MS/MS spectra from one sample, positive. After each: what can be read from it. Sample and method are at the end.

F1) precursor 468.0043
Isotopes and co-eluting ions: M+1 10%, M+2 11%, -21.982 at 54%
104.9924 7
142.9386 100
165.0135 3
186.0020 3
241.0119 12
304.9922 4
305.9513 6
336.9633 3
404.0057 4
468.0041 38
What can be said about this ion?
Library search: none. No formula scored well. Eluted at 456 s. Collision energy 30.

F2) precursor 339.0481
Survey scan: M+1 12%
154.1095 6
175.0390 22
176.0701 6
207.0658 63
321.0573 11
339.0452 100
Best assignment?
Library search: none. Ranked ion formulas (unconfirmed): C16H12NaO7+ 0.18; C13H16KO8+ 0.11. Eluted at 448 s. Collision energy 30.

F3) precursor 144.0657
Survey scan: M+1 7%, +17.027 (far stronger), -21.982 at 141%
56.0498 13 <C3H6N+ (C3H4O3 lost)>
74.0602 2 <C3H8NO+ (C3H2O2 lost)>
87.0442 2 <C4H7O2+ (C2H3NO lost)>
98.0602 1 <C5H8NO+ (CH2O2 lost)>
102.0551 16 <C4H8NO2+ (C2H2O lost)>
144.0656 100 <C6H10NO3+ (precursor)>
Identity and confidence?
C6H10NO3+; most likely C6H9NO3 as [M+H]+. No structure assigned. Eluted at 472 s. Collision energy 30.
Candidates for C6H9NO3 [M+H]+, with the chance of each: 2,5-dimethyl-4,5-dihydro-1,3-oxazole-4-carboxylic acid, CC1=NC(C(=O)O)C(C)O1: 0.18; CC1=NC(C(=O)O)CCO1 (in silico): 0.08; 1-acetylazetidine-2-carboxylic acid, CC(=O)N1CCC1C(=O)O: 0.06; none of these: 0.68

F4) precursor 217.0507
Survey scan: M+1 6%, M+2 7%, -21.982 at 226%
107.0466 1
142.9966 1
143.9998 1
153.0524 15 <C6H10NaO3+ (CH4OS lost)>
155.0500 4 <C6H12NaOS+ (CH2O3 lost)>
161.0267 1
171.0452 56 <C6H12NaO2S+ (CH2O2 lost)>
217.0507 100 <C7H14NaO4S+ (precursor)>
What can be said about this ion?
Best ion formula, uncertain: C7H14NaO4S+. Eluted at 446 s. Collision energy 30.

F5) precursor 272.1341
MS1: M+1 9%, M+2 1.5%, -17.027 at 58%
57.0338 24 <C3H5O+>
61.0287 25 <C2H5O2+>
75.0442 30 <C3H7O2+>
85.0285 53 <C4H5O2+>
91.0391 83 <C3H7O3+>
93.0547 100 <C3H9O3+>
97.0285 24 <C5H5O2+>
127.0388 25 <C6H7O3+>
145.0496 49 <C6H9O4+>
163.0601 83 <C6H11O5+>
Identity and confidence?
[M+NH4]+ of C9H18O8; a weak lead is 2-(alpha-galactosyl)glycerol, OCC(CO)OC1OC(CO)C(O)C(O)C1O or something close to it. Likely class: Glycerolipids. Eluted at 462 s. Collision energy 30.
Candidates for C9H18O8 [M+NH4]+, with the chance of each: 2-(alpha-galactosyl)glycerol, OCC(CO)OC1OC(CO)C(O)C(O)C1O: 0.62; OCC(O)COC1OC(CO)C(O)C(O)C1O: 0.19; none of these: 0.19

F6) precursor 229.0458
95.0241 13 <C4H3N2O+>
113.0347 100 <C4H5N2O2+>
127.0504 2
183.1132 4
Best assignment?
Best ion formula, uncertain: C8H9N2O6+. The spectrum may be mixed. Eluted at 467 s. Collision energy 30.

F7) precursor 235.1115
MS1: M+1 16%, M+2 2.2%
90.0551 9 <C3H8NO2+>
123.0919 10 <C7H11N2+>
143.0816 14 <C6H11N2O2+ (C3H8OS lost)>
147.0475 86 <C6H11O2S+ (C3H8N2O lost)>
153.1024 7 <C8H13N2O+ (CH6O2S lost)>
169.0973 46 <C8H13N2O2+ (CH6OS lost)>
171.1130 100 <C8H15N2O2+ (CH4OS lost)>
190.0898 18 <C8H16NO2S+ (CH3NO lost)>
217.1008 27 <C9H17N2O2S+ (H2O lost)>
235.1112 78 <C9H19N2O3S+ (precursor)>
What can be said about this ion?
C9H19N2O3S+; most likely C9H18N2O3S as [M+H]+. No structure assigned. Likely class: Carboxylic acids and derivatives. Eluted at 471 s. Collision energy 30.

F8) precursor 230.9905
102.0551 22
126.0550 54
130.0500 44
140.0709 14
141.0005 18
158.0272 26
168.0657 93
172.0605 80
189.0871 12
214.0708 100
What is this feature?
The ion is C6H8KO7+. This ion alone may not settle the call. Some main peaks are unassigned, so the spectrum may be mixed. The spectrum may be mixed. Eluted at 464 s. Collision energy 30.

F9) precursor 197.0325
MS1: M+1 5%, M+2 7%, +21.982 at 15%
67.0544 8 <C5H7+>
70.0652 4 <C4H8N+>
85.0649 100 <C5H9O+>
86.0680 4
149.0631 7
151.0584 57
197.0332 10 <C6H10KN2O3+ (precursor)>
Annotation?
Likely 1-(1H-imidazol-4-yl)propane-1,2,3-triol, OCC(O)C(O)c1c[nH]cn1 (C6H10N2O3, [M+K]+). This ion alone may not settle the call. Eluted at 443 s. Collision energy 30.

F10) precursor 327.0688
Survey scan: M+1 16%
90.0549 1
91.0582 1
103.0154 1 <C5H4NaO+>
132.0656 4
147.0054 3 <C6H4NaO3+>
165.0162 2 <C6H6NaO4+>
185.0424 1 <C6H10NaO5+>
196.0639 1
327.0687 100 <C12H16NaO9+ (precursor)>
Identity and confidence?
C12H16NaO9+; most likely C12H16O9 as [M+Na]+. No structure assigned. Eluted at 480 s. Collision energy 30.
Candidates for C12H16O9 [M+Na]+, with the chance of each: O=C(O)c1ccc(COC2OC(CO)C(O)C(O)C2O)o1 (in silico): 0.10; O=c1ccoc(CO)c1OC1OC(CO)C(O)C(O)C1O: 0.04; O=c1ccoc(COC2OC(CO)C(O)C(O)C2O)c1O (in silico): 0.04; none of these: 0.82

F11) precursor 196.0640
81.0698 9 <C6H9+>
84.0444 9 <C4H6NO+>
95.0857 11
100.0757 8 <C5H10NO+ (CH4O3S lost)>
196.0641 100 <C6H14NO4S+ (precursor)>
Which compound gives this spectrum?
Best ion formula, uncertain: C6H14NO4S+. The spectrum may be mixed. Eluted at 429 s. Collision energy 30.

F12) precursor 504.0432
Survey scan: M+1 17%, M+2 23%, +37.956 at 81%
228.0460 5 <C8H15KNO2S+>
262.0336 22 <C8H17KNO2S2+>
424.0860 100 <C14H27KNO7S2+ (SO3 lost)>
What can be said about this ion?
[M+K]+ of C14H27NO10S3; best candidate, uncertain: (Methylsulfinyl)hexyl glucosinolate, C[S+]([O-])CCCCCCC(=NOS(=O)(=O)O)SC1OC(CO)C(O)C(O)C1O. This ion alone may not settle the call. Eluted at 433 s. Collision energy 30.

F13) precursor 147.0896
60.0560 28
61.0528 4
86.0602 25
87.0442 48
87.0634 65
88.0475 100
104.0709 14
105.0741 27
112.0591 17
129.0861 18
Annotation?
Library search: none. No formula scored well. Fragments with one fitting formula: 104.0709 C4H10NO2+, 87.0442 C4H7O2+, 86.0602 C4H8NO+. The spectrum may be mixed. Eluted at 449 s. Collision energy 30.

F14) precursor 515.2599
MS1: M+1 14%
130.0499 11 <C5H8NO3+>
161.1326 11 <C12H17+>
172.1122 9 <C12H14N+>
189.1278 13 <C13H17O+>
206.1541 10 <C13H20NO+>
207.0653 31 <C11H11O4+>
318.1700 23 <C18H24NO4+>
335.1968 80 <C18H27N2O4+>
353.2073 45 <C18H29N2O5+>
515.2601 100 <C24H39N2O10+ (precursor)>
Identity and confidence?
Best ion formula, uncertain: C24H39N2O10+. Eluted at 478 s. Collision energy 30.

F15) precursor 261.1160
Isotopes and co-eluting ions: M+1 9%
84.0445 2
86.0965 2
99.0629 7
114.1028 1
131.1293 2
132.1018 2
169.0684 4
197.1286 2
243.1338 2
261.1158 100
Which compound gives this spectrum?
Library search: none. No formula scored well. Precursor loses C6H10O5 to 99.0629. Fragments with one fitting formula: 131.1293 C5H15N4+. Eluted at 463 s. Collision energy 30.

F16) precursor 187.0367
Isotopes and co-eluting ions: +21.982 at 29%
112.9998 100 <CH6O4P+ (C3H6O2 lost)>
Annotation?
Best ion formula, uncertain: C4H12O6P+. Eluted at 461 s. Collision energy 30.
Candidates for C4H11O6P [M+H]+, with the chance of each: 2,3-dihydroxypropyl methyl hydrogen phosphate, COP(=O)(O)OCC(O)CO: 0.18; none of these: 0.82

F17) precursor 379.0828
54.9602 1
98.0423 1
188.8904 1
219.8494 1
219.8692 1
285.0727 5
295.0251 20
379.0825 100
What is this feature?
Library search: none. Ranked ion formulas (unconfirmed): C22H19O2S2+ 0.45. Eluted at 445 s. Collision energy 30.

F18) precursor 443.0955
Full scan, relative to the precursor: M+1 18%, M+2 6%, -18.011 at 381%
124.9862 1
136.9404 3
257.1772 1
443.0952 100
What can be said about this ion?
The ion is C17H24KO11+. This ion alone may not settle the call. Eluted at 444 s. Collision energy 30.

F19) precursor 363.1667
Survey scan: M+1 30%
83.0605 3
216.1134 100 <C12H14N3O+>
363.1664 28 <C17H23N4O5+ (precursor)>
Which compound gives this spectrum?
C17H23N4O5+; most likely C17H22N4O5 as [M+H]+. No structure assigned. Eluted at 467 s. Collision energy 30.

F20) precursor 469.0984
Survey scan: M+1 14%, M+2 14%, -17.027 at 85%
61.0110 5 <C2H5S+>
67.0546 2
84.0810 3
85.0285 2
96.0808 8 <C6H10N+>
97.0887 22
142.0686 39 <C7H12NS+>
143.0764 23
210.0619 100
372.1147 8 <C13H26NO7S2+ (*ON=C(CCCCC[S+](C)[O-])SC1OC(CO)C(O)C(O)C1O)>
Annotation?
Likely (Methylsulfinyl)pentyl glucosinolate, C[S+]([O-])CCCCCC(=NOS(=O)(=O)O)SC1OC(CO)C(O)C(O)C1O (C13H25NO10S3, [M+NH4]+). Eluted at 450 s. Collision energy 30.
Candidates for C13H25NO10S3 [M+NH4]+, with the chance of each: (Methylsulfinyl)pentyl glucosinolate, C[S+]([O-])CCCCCC(=NOS(=O)(=O)O)SC1OC(CO)C(O)C(O)C1O: 0.79; none of these: 0.21

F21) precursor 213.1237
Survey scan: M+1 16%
70.0653 100 <C4H8N+>
112.0870 12
116.0708 18 <C5H10NO2+ (C5H7NO lost)>
213.1234 43 <C10H17N2O3+ (precursor)>
What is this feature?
Best ion formula, uncertain: C10H17N2O3+. Eluted at 468 s. Collision energy 30.
Candidates for C10H16N2O3 [M+H]+, with the chance of each: Pro-Pro, O=C(O)C1CCCN1C(=O)C1CCCN1: 0.37; none of these: 0.63

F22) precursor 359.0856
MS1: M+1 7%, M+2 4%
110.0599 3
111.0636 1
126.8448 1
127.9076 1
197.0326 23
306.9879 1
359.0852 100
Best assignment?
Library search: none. Ranked ion formulas (unconfirmed): C10H20N2O10P+ 0.21. Precursor loses C6H10O5 to 197.0326. Fragments with one fitting formula: 110.0599 C6H8NO+. Eluted at 446 s. Collision energy 30.

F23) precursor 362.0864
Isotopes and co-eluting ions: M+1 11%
97.0285 9 <C5H5O2+>
136.0619 100 <C5H6N5+>
362.0860 8 <C11H17N5O7P+ (precursor)>
Identity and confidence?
C11H17N5O7P+; most likely C11H16N5O7P as [M+H]+. No structure assigned. Eluted at 475 s. Collision energy 30.
Candidates for C11H16N5O7P [M+H]+, with the chance of each: COP(=O)(O)OCC1OC(n2cnc3c(N)ncnc32)C(O)C1O: 0.13; 2'-O-methyladenosine 5'-monophosphate, COC1C(O)C(COP(=O)(O)O)OC1n1cnc2c(N)ncnc21: 0.05; COC1C(O)C(OOP(O)CO)OC1n1cnc2c(N)ncnc21: 0.04; COC1C(OP(=O)(O)O)C(CO)OC1n1cnc2c(N)ncnc21: 0.04; Nc1ncnc2c1ncn2C1OC(COP(=O)(O)CO)C(O)C1O: 0.03; none of these: 0.71

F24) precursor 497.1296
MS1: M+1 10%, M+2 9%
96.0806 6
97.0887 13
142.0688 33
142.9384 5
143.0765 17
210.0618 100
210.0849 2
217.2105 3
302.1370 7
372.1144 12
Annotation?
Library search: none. Ranked ion formulas (unconfirmed): C24H22FN4O5S+ 0.08. Fragments with one fitting formula: 96.0806 C6H10N+. Eluted at 452 s. Collision energy 30.

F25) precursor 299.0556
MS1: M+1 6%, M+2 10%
70.0653 12 <C4H8N+>
72.0809 40 <C4H10N+>
101.0419 5 <C5H9S+>
114.0373 100 <C5H8NS+>
119.0526 20 <C5H11OS+>
122.0270 15 <C3H8NO2S+>
136.0791 94 <C5H14NOS+>
178.0356 89 <C6H12NOS2+>
218.0305 7 <C8H12NO2S2+ (CH7NOS lost)>
299.0561 5 <C9H19N2O3S3+ (precursor)>
Which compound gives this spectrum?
[M+H]+ of C9H18N2O3S3; best candidate, uncertain: Sulforaphane-cysteine, C[S+]([O-])CCCCNC(=S)SCC(N)C(=O)O. Likely class: Carboxylic acids and derivatives. Eluted at 452 s. Collision energy 30.
Candidates for C9H18N2O3S3 [M+H]+, with the chance of each: Sulforaphane-cysteine, C[S+]([O-])CCCCNC(=S)SCC(N)C(=O)O: 0.53; none of these: 0.47

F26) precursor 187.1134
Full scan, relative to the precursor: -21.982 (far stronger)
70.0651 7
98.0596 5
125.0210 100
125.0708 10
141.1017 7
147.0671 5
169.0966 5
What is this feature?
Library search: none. No formula scored well. Eluted at 456 s. Collision energy 30.

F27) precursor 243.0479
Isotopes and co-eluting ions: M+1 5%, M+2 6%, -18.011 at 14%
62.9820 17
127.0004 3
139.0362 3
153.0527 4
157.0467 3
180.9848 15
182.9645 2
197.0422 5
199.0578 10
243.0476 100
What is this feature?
C8H12NaO7+; most likely C8H12O7 as [M+Na]+. No structure assigned. Eluted at 459 s. Collision energy 30.

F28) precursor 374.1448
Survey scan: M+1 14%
85.0284 10 <C4H5O2+>
97.0285 3
127.0389 3
145.0288 9 <C9H5O2+>
145.0495 4 <C6H9O4+>
177.0547 100 <C10H9O3+>
195.0654 51 <C10H11O4+>
289.9700 3
Best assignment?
[M+NH4]+ of C16H20O9; a weak lead is COc1cc(C=CC(=O)O)ccc1OC1OC(CO)C(O)C(O)C1O or something close to it. Eluted at 431 s. Collision energy 30.
Candidates for C16H20O9 [M+NH4]+, with the chance of each: COc1cc(C=CC(=O)O)ccc1OC1OC(CO)C(O)C(O)C1O: 0.61; Feruloyl Hexoside, COc1cc(C=CC(=O)OC2OC(CO)C(O)C(O)C2O)ccc1O: 0.12; none of these: 0.27

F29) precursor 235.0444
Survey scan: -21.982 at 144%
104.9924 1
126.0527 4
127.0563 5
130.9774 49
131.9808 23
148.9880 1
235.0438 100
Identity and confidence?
Likely inorganic or metal-containing ion. Eluted at 458 s. Collision energy 30.

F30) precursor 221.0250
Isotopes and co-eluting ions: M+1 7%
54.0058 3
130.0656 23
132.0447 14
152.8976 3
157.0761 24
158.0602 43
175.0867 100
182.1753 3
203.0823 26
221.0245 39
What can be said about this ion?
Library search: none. No formula scored well. Eluted at 441 s. Collision energy 30.

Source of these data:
Sample origin: Arabidopsis thaliana
Acquired on: Thermo Q Exactive HF hybrid Orbitrap
Sample: method: HILIC amide, positive mode; material: plant tissue
Title: Arabidopsis Nit1 knockout metabolomics
